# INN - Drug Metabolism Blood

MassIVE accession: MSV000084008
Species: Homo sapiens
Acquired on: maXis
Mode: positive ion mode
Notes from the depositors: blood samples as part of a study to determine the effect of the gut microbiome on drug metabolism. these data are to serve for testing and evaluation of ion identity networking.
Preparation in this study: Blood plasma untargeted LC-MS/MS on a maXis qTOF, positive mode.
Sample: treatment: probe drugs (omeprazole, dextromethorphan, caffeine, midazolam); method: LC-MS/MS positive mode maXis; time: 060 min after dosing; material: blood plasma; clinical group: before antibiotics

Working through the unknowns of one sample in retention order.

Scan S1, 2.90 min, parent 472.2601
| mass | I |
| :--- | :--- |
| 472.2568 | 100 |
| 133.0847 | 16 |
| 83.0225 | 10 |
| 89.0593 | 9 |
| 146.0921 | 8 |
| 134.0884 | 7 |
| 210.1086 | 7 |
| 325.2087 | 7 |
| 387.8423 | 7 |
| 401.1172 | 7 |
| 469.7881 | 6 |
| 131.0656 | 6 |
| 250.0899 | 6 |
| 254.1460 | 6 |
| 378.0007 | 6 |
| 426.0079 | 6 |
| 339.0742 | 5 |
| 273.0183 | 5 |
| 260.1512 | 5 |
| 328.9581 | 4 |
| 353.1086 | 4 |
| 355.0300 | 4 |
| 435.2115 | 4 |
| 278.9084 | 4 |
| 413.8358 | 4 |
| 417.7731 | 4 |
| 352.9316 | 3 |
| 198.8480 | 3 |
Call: By mass alone: 89.0593 C4H9O2+, 83.0225 C3H3N2O+. Commonly read as 89.0593 (polyethylene glycol unit), though other structures fit.

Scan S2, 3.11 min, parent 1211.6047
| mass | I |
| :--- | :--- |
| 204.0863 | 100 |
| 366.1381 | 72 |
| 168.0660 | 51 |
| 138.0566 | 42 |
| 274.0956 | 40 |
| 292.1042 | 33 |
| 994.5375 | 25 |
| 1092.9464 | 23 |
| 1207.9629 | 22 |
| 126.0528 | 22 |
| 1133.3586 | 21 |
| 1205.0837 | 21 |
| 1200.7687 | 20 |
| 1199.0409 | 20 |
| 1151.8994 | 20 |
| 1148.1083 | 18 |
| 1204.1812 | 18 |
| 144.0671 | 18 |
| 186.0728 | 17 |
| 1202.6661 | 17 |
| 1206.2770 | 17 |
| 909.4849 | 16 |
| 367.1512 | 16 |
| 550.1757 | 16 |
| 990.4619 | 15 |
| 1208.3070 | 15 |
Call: Tentative composition C52H95N2O29+. (p = 0.55).
Possible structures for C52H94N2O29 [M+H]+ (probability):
  NOR1 t18:0/2:0, CCCCCCCCCCCCCCC(O)C(O)C(COC1OC(CO)C(OC2OC(CO)C(OC3OC(CO)C(O)C(OC4OC(CO)C(OC5OC(CO)C(O)C(O)C5O)C(O)C4NC(C)=O)C3O)C(O)C2O)C(O)C1O)NC(C)=O: 0.22
  GalNAcGalGb3Cer t18:0/2:0, CCCCCCCCCCCCCCC(O)C(O)C(COC1OC(CO)C(OC2OC(CO)C(OC3OC(CO)C(O)C(OC4OC(CO)C(O)C(OC5OC(CO)C(O)C(O)C5NC(C)=O)C4O)C3O)C(O)C2O)C(O)C1O)NC(C)=O: 0.14
  GalGb4Cer t18:0/2:0, CCCCCCCCCCCCCCC(O)C(O)C(COC1OC(CO)C(OC2OC(CO)C(OC3OC(CO)C(O)C(OC4OC(CO)C(O)C(OC5OC(CO)C(O)C(O)C5O)C4NC(C)=O)C3O)C(O)C2O)C(O)C1O)NC(C)=O: 0.07
  Gal-iGb4Cer t18:0/2:0, CCCCCCCCCCCCCCC(O)C(O)C(COC1OC(CO)C(OC2OC(CO)C(O)C(OC3OC(CO)C(O)C(OC4OC(CO)C(O)C(OC5OC(CO)C(O)C(O)C5O)C4NC(C)=O)C3O)C2O)C(O)C1O)NC(C)=O: 0.05
  not listed: 0.52

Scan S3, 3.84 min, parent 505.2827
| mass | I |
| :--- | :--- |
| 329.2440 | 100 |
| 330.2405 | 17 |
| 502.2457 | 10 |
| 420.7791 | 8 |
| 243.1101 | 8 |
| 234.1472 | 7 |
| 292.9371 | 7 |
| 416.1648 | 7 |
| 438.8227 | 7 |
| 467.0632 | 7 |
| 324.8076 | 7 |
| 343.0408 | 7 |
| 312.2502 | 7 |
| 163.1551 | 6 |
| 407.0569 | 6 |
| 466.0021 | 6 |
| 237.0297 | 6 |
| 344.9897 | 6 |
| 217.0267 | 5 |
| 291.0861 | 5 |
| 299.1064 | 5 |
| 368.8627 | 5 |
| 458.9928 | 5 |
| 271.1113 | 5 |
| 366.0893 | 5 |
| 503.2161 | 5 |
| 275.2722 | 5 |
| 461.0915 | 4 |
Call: C26H42NaO8+; most likely C26H42O8 as [M+Na]+. No structure assigned. A better scan would help confirm this. (p = 0.77)

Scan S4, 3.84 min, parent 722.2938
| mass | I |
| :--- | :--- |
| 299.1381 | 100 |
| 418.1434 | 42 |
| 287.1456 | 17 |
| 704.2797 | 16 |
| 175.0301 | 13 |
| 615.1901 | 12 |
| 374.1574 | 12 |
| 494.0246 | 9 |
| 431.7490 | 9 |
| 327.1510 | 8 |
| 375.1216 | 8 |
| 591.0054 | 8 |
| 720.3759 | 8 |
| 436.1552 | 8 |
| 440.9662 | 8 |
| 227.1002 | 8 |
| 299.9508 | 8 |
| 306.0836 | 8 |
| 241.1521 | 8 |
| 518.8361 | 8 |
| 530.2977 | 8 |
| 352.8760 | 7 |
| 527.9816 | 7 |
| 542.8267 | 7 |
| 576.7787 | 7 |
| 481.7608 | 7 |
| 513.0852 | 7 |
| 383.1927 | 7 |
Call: Formula candidates: C35H49NO13P+, score 0.20. Mass differences fit H2O to 704.2797.

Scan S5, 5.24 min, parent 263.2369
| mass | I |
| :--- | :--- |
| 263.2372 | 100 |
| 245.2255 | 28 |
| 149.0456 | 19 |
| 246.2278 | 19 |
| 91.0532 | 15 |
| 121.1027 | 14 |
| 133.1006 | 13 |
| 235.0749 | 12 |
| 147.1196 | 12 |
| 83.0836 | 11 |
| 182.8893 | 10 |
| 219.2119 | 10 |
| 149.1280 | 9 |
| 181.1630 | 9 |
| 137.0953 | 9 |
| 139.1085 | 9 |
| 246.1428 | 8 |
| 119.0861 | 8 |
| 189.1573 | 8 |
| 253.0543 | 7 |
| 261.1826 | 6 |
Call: Tentative composition C18H31O+.

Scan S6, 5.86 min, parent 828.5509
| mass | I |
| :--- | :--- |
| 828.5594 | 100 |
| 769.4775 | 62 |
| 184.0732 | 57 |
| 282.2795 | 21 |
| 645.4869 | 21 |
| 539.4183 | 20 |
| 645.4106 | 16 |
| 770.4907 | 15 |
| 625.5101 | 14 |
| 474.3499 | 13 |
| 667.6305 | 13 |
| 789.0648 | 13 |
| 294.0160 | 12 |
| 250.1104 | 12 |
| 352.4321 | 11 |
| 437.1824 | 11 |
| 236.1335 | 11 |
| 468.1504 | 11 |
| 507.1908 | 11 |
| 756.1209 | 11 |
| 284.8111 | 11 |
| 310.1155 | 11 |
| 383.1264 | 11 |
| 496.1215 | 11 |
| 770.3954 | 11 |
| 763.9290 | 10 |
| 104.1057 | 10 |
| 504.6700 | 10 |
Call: Mass differences fit C3H9N to 769.4775. By mass alone: 104.1057 C5H14NO+. Commonly read as 104.1057 (choline), though other structures fit.

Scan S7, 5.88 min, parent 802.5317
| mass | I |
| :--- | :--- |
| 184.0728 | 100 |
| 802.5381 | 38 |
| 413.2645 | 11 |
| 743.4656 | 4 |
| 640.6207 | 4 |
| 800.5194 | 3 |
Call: Tentative composition C44H78NNaO8P+. A better scan would help confirm this. (p = 0.75)

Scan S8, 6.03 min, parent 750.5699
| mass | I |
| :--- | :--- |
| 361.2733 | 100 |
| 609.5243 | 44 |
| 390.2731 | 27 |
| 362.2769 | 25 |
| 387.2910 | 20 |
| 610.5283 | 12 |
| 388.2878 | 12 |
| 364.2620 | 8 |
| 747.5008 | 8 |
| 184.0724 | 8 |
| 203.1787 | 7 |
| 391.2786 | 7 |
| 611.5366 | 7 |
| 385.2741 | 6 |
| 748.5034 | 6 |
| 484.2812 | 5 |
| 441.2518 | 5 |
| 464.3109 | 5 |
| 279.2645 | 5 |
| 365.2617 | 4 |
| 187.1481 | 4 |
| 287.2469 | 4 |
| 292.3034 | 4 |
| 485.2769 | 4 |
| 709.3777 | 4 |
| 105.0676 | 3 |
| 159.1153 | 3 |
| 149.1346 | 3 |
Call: Fragment formulas: 609.5243 C34H74O6P+, 361.2733 C23H37O3+, 184.0724 C5H15NO4P+. Tentative composition C40H81NO9P+. (p = 0.73)

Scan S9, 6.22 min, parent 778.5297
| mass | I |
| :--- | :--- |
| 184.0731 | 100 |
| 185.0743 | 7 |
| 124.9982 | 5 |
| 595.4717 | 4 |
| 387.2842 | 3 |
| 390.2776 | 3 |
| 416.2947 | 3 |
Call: Tentative composition C44H77NO8P+. A better scan would help confirm this. (p = 0.74)

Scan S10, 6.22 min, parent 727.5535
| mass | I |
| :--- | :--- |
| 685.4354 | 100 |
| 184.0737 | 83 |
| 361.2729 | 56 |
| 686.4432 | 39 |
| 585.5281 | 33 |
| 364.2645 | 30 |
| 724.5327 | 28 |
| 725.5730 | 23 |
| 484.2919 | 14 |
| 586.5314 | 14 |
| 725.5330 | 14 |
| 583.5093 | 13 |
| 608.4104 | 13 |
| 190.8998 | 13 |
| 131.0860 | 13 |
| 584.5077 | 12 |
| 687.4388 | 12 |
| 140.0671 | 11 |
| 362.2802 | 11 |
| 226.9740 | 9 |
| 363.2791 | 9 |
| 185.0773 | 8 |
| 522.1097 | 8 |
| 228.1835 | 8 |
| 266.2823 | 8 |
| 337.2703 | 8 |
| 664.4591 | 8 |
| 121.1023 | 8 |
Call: Tentative composition C41H77NO7P+. The selected precursor is its M+1 isotope peak.

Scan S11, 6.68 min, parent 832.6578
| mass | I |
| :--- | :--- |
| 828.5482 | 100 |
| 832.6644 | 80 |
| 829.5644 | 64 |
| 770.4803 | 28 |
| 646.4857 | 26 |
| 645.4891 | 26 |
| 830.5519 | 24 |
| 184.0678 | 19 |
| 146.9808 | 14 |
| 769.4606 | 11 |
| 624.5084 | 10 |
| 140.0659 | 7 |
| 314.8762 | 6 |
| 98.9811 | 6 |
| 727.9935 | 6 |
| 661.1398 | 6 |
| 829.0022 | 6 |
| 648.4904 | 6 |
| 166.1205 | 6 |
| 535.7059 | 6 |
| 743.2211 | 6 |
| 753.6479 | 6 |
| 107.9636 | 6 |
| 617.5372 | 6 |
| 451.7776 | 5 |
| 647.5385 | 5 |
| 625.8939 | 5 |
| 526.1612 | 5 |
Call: Tentative composition C48H91NNaO8+. Another ion of the same compound would help confirm this. Much of the strong signal is not assigned to this ion.

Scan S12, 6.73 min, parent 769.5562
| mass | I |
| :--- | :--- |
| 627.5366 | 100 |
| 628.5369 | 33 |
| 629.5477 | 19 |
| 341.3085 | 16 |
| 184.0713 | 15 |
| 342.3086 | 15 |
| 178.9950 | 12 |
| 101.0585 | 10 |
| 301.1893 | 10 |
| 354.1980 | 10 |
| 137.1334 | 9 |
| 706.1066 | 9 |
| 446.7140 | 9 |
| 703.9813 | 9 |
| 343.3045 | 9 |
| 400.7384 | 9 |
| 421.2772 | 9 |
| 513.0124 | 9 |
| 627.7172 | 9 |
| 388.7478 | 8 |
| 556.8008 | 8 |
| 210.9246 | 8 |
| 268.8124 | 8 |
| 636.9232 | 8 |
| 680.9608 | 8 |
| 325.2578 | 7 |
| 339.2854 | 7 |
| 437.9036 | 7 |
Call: Tentative composition C42H78N2O8P+. A better scan would help confirm this. (p = 0.60)

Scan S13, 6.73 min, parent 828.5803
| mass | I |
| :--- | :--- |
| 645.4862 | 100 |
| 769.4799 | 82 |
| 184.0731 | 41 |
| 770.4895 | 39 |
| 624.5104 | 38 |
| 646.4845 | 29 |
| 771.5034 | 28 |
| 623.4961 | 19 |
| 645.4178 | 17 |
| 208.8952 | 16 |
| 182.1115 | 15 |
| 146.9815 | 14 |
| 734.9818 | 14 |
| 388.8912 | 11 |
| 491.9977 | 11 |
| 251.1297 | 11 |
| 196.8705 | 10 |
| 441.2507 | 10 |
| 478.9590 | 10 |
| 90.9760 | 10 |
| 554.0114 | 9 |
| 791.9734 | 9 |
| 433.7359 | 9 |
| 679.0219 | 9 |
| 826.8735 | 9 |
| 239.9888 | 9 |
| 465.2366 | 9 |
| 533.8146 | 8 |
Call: Tentative composition C47H84NNaO7P+.

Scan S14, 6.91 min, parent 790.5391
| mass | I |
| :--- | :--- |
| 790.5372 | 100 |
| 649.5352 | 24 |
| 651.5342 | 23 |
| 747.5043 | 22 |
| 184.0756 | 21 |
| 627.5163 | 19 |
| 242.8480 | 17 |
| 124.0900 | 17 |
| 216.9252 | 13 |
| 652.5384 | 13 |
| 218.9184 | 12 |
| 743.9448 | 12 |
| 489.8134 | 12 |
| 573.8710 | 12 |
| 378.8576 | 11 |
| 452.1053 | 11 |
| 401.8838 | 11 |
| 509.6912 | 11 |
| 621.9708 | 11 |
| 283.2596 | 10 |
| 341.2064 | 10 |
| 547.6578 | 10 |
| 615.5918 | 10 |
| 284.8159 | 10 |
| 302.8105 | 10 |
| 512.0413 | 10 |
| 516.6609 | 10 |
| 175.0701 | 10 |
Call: Tentative composition C45H77NO8P+.
